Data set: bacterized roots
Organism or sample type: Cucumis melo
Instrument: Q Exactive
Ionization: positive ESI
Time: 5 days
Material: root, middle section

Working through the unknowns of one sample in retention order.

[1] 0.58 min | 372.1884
**+++ (33-100%)** 85.0285 [C4H5O2+] / 97.0285 [C5H5O2+] / 115.0389 [C5H7O3+] / 127.0389 [C6H7O3+] / 133.0493 [C5H9O4+] / 145.0495 [C6H9O4+]
**++ (8-33%)** 89.1075 / 157.0858 [C8H13O3+] / 163.0597 [C6H11O5+] / 259.0807 [C11H15O7+]
Result: C14H30NO10+; most likely C14H26O10 as [M+NH4]+. No structure assigned. A better scan would help confirm this.
Possible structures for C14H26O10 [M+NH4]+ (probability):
12% CCCOC1OC(COC2OCC(O)C(O)C2O)C(O)C(O)C1O
3% CC(C)OC1OC(COC2OCC(O)C(O)C2O)C(O)C(O)C1O
85% none of these

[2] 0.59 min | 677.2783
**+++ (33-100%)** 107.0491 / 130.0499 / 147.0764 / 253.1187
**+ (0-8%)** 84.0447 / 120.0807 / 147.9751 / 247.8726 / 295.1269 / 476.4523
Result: Formula candidates: C29H45N2O16+ (score 0.25, explains 78%). Small ions: 147.0764 C5H11N2O3+, 130.0499 C5H8NO3+, 107.0491 C7H7O+.

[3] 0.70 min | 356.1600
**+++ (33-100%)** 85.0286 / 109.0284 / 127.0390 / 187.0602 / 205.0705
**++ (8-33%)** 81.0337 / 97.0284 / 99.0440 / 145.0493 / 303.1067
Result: Formula candidates: C15H28NNaO5P+ (score 0.09, explains 88%). Small ions: 127.0390 C6H7O3+, 109.0284 C6H5O2+, 99.0440 C5H7O2+, 97.0284 C5H5O2+, 85.0286 C4H5O2+, 81.0337 C5H5O+.
